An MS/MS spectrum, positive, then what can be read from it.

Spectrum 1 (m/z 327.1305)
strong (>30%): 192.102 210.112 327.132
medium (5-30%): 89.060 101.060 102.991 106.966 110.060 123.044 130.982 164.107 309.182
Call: By mass alone: 164.107 C10H14NO+, 123.044 C7H7O2+, 110.060 C6H8NO+, 101.060 C5H9O2+, 89.060 C4H9O2+. It comes off at 2.3 min.

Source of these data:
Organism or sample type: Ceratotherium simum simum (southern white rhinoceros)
Acquired on: Q Exactive
Setting: zoo
Health: healthy
Latitude and longitude as deposited: 32.88 N, 117.23 W
Extract: methanol-water (1:1)
Method: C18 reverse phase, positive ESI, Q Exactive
Material: feces
Sex: female
Project: SD Zoo - Rhino fecal samples 2019
Tags: Rhino, fecal
